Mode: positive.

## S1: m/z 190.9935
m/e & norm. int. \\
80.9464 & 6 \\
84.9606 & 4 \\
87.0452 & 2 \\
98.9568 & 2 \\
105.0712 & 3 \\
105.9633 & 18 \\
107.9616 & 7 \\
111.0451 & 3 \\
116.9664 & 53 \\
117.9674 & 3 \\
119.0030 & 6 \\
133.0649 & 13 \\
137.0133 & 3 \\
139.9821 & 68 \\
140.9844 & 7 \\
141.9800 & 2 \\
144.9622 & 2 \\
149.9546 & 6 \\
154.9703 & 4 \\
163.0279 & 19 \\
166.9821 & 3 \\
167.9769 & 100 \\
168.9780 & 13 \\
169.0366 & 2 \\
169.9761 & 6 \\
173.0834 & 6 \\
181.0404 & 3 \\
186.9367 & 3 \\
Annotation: Reads as inorganic or metal-containing ion. It comes off at 0.3 min.

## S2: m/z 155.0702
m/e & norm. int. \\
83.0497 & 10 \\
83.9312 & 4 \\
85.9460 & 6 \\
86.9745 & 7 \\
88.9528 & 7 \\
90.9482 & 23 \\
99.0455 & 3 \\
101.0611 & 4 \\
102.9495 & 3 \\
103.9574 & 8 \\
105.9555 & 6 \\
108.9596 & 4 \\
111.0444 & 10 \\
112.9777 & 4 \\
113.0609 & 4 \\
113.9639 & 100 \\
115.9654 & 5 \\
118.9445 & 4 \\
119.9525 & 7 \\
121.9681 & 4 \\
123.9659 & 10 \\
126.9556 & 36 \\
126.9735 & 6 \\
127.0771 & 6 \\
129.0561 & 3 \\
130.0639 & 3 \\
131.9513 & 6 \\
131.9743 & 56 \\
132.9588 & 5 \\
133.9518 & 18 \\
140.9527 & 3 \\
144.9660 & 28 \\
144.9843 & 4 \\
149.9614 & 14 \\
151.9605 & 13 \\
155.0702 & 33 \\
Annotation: Composition C8H11O3+; not identified further. May be an in-source fragment. Much of the strong signal is not assigned to this ion. It comes off at 0.3 min.

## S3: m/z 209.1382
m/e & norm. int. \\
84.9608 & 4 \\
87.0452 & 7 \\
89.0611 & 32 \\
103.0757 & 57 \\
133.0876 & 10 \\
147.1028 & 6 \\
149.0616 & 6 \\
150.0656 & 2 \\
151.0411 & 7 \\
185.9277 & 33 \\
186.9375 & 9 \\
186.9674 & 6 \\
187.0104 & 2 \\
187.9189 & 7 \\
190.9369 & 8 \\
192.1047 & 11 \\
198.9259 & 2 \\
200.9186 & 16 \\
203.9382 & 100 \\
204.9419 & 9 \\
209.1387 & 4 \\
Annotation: Composition C9H21O5+; not identified further. Much of the strong signal is not assigned to this ion. It comes off at 0.3 min.

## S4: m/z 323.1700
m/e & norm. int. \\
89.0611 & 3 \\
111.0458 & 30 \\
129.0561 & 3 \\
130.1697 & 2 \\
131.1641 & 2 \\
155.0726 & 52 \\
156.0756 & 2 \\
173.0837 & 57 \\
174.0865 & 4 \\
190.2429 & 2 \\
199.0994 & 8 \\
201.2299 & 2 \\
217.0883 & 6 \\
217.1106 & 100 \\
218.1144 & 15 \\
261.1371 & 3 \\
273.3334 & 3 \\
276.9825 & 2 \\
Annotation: Composition C14H27O8+; not identified further. A better scan would help confirm this. Much of the strong signal is not assigned to this ion. It comes off at 0.3 min.

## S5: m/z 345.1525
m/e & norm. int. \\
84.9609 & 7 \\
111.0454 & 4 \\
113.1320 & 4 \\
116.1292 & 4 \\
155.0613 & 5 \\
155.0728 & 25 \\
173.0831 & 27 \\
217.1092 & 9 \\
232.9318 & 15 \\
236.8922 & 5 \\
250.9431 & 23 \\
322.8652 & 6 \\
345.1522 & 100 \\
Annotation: Composition C14H26NaO8+; not identified further. This ion alone may not settle the call. It comes off at 0.3 min.

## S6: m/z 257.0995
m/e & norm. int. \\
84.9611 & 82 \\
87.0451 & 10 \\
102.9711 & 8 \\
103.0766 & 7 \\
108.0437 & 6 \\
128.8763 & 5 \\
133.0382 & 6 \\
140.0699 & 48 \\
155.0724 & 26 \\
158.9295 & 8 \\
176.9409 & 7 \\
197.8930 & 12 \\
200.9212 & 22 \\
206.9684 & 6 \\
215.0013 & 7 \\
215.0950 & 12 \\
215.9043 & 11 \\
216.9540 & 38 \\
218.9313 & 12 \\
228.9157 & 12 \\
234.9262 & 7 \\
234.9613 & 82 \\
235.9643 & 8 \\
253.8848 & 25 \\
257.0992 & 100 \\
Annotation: Composition C10H18NaO6+; not identified further. This ion alone may not settle the call. Much of the strong signal is not assigned to this ion. It comes off at 0.3 min.

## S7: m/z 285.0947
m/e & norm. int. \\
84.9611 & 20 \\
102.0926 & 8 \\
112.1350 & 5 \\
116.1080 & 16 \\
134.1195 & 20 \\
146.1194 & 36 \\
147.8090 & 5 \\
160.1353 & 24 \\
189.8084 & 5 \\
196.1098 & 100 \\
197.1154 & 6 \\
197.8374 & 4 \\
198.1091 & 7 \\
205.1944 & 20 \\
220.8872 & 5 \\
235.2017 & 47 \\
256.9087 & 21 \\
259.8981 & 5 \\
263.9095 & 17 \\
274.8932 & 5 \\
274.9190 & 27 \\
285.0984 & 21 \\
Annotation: Best ion formula, uncertain: C11H18NaO7+. This ion alone may not settle the call. Much of the strong signal is not assigned to this ion. It comes off at 0.3 min.

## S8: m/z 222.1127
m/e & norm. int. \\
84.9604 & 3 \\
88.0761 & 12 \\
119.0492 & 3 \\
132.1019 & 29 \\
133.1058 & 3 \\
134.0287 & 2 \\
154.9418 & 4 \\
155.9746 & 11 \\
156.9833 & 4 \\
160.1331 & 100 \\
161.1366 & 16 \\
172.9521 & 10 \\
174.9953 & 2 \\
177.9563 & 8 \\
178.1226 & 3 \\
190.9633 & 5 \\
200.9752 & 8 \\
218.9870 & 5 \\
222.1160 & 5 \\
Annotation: Best ion formula, uncertain: C12H16NO3+. Much of the strong signal is not assigned to this ion. It comes off at 0.3 min.

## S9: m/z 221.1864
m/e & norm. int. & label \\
84.9602 & 10 &  \\
88.0762 & 10 & C4H10NO+ (loss of C6H15NO2) \\
90.9771 & 5 &  \\
100.0760 & 4 & C5H10NO+ (loss of C5H15NO2) \\
102.0917 & 2 &  \\
102.9705 & 2 &  \\
104.1073 & 4 &  \\
106.0292 & 2 &  \\
114.0916 & 3 &  \\
123.1169 & 2 &  \\
132.1019 & 28 & C6H14NO2+ (loss of C4H11NO) \\
133.1054 & 2 &  \\
160.1331 & 100 & C8H18NO2+ (loss of C2H7NO) \\
161.1366 & 11 &  \\
171.1250 & 2 &  \\
194.9047 & 2 &  \\
199.9896 & 3 &  \\
210.8992 & 3 &  \\
212.9147 & 3 &  \\
221.1861 & 5 & precursor \\
Annotation: Ion C10H25N2O3+, likely [M+H]+ of C10H24N2O3; structure open. It comes off at 0.3 min.

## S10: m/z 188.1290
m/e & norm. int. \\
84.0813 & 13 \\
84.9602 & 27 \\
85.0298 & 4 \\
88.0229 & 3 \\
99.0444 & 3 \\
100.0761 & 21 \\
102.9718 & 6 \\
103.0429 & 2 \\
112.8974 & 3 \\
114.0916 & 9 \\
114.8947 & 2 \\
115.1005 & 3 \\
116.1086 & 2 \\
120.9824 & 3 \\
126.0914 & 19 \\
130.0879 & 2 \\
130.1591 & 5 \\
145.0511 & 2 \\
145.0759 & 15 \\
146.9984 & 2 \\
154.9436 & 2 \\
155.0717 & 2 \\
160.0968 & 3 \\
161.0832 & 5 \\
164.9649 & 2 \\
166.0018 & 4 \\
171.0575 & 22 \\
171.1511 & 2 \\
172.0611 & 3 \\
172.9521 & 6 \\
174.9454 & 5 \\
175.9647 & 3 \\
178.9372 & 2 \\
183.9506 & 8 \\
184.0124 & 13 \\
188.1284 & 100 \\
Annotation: Best ion formula, uncertain: C9H18NO3+. It comes off at 0.3 min.

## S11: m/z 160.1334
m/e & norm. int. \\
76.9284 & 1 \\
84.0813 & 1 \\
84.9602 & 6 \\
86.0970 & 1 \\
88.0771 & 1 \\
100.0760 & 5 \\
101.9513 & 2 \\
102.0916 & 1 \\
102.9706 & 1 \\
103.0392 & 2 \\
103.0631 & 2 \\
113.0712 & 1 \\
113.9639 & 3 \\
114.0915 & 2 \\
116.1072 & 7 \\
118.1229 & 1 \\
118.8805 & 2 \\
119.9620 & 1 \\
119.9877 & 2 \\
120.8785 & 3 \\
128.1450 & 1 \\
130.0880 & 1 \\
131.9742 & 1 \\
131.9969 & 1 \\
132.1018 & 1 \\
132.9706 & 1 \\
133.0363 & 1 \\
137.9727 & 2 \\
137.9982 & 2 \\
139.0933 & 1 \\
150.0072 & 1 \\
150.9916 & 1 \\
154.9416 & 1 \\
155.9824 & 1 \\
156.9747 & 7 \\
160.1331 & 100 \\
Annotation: Composition C8H18NO2+; not identified further. It comes off at 0.3 min.

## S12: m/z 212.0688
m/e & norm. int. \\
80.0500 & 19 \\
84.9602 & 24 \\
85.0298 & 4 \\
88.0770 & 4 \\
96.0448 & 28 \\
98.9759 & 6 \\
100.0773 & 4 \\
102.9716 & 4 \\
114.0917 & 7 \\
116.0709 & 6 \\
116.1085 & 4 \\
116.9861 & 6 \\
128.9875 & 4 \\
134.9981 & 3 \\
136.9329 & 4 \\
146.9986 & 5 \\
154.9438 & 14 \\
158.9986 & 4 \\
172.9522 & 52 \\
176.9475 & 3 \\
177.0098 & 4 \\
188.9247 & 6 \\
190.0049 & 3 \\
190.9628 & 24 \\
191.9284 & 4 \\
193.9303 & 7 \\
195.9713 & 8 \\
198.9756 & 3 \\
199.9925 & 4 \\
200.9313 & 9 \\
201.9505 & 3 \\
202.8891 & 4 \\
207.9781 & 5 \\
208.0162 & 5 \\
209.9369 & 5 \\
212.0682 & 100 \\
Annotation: Best ion formula, uncertain: C8H15KNO3+. This ion alone may not settle the call. It comes off at 0.3 min.

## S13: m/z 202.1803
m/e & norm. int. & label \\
84.0449 & 1 &  \\
84.0814 & 2 &  \\
84.9602 & 5 &  \\
85.0289 & 6 & C4H5O2+ (loss of C7H19N) \\
85.0652 & 2 & C5H9O+ (loss of C6H15NO) \\
100.0759 & 2 & C5H10NO+ (loss of C6H14O) \\
102.0917 & 45 & C5H12NO+ (loss of C6H12O) \\
102.9706 & 1 &  \\
103.0950 & 3 &  \\
114.0915 & 3 & C6H12NO+ (loss of C5H12O) \\
116.0707 & 2 & C5H10NO2+ (loss of C6H14) \\
116.1073 & 2 &  \\
120.1021 & 2 &  \\
120.8785 & 5 &  \\
123.1169 & 2 & C9H15+ (loss of C2H9NO2) \\
126.0550 & 2 &  \\
128.9508 & 1 &  \\
130.1590 & 25 & C8H20N+ (loss of C3H4O2) \\
138.0548 & 4 &  \\
144.0655 & 1 &  \\
145.0493 & 1 &  \\
146.1176 & 2 & C7H16NO2+ (loss of C4H8) \\
156.9746 & 7 &  \\
158.0123 & 2 &  \\
159.0916 & 3 &  \\
172.9520 & 3 &  \\
174.9850 & 7 &  \\
179.9905 & 24 &  \\
180.9915 & 3 &  \\
185.0706 & 3 &  \\
190.9628 & 1 &  \\
191.9254 & 1 &  \\
197.9263 & 1 &  \\
198.0011 & 10 &  \\
199.0006 & 1 &  \\
202.1800 & 100 & precursor \\
Annotation: Tentatively 4-Hydroxy-1-(2-hydroxyethyl)-2,2,6,6-tetramethylpiperidine, CC1(C)CC(O)CC(C)(C)N1CCO or a related isomer (C11H23NO2, [M+H]+). It comes off at 0.3 min.
Possible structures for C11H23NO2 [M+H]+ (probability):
  4-Hydroxy-1-(2-hydroxyethyl)-2,2,6,6-tetramethylpiperidine, CC1(C)CC(O)CC(C)(C)N1CCO, p=28%
  none of these, p=72%

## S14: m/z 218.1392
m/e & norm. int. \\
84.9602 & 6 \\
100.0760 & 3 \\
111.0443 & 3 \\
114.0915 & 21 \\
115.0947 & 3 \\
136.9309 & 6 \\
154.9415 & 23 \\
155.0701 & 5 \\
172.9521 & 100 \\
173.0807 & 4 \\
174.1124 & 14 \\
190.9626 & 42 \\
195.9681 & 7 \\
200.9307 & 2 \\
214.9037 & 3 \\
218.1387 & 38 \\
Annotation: Best ion formula, uncertain: C10H20NO4+. Much of the strong signal is not assigned to this ion. It comes off at 0.3 min.

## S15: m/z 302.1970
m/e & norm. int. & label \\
81.0712 & 6 & C6H9+ \\
84.0821 & 6 & C5H10N+ \\
84.9602 & 16 &  \\
102.0917 & 84 & C5H12NO+ \\
103.0961 & 5 &  \\
112.8959 & 13 &  \\
114.8945 & 7 &  \\
123.1169 & 25 & C9H15+ (loss of C6H13NO5) \\
128.1081 & 4 & C7H14NO+ (loss of C8H14O4) \\
132.1034 & 6 & C6H14NO2+ (loss of C9H14O3) \\
145.0496 & 11 & C6H9O4+ (loss of C9H19NO) \\
154.9414 & 10 &  \\
162.0760 & 9 & C6H12NO4+ (loss of C9H16O) \\
172.9523 & 29 &  \\
174.1149 & 21 &  \\
181.9817 & 7 &  \\
190.9655 & 12 &  \\
199.9901 & 12 &  \\
202.1072 & 38 & C9H16NO4+ (loss of C6H12O) \\
203.1135 & 5 &  \\
228.9126 & 4 &  \\
243.0033 & 8 &  \\
256.8833 & 4 &  \\
256.9088 & 12 &  \\
258.9414 & 4 &  \\
260.9026 & 5 &  \\
260.9386 & 4 &  \\
261.0191 & 8 &  \\
274.9148 & 10 &  \\
275.9148 & 2 &  \\
277.9002 & 4 &  \\
279.9608 & 8 &  \\
280.8629 & 7 &  \\
280.9536 & 5 &  \\
292.9023 & 4 &  \\
302.1958 & 100 & precursor \\
Annotation: Best ion formula, uncertain: C15H28NO5+. It comes off at 0.3 min.

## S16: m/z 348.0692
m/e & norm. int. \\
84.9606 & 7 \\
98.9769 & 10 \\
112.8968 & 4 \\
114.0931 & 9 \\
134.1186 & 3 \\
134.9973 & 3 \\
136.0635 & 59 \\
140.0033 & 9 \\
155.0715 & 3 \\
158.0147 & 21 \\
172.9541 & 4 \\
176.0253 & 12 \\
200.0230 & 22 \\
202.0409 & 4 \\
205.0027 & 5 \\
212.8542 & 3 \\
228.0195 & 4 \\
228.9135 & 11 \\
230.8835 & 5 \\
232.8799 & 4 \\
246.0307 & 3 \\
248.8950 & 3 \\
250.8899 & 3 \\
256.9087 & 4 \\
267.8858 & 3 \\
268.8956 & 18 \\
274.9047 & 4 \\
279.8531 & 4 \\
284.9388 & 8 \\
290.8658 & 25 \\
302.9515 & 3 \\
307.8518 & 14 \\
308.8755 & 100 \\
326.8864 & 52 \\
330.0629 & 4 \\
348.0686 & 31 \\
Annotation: Best ion formula, uncertain: C10H15N5O7P+. A better scan would help confirm this. Much of the strong signal is not assigned to this ion. It comes off at 0.4 min.

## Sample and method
Species: Homo sapiens
MS platform: Q Exactive
Study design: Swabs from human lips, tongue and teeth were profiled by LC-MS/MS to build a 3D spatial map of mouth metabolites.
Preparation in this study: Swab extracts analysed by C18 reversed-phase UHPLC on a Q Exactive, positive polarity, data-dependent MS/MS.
Method: C18 RP-UHPLC, Q Exactive, positive mode
Material: mouth swab
Title: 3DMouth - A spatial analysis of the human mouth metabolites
Tags: Human, Swab, Mouth, Teeth
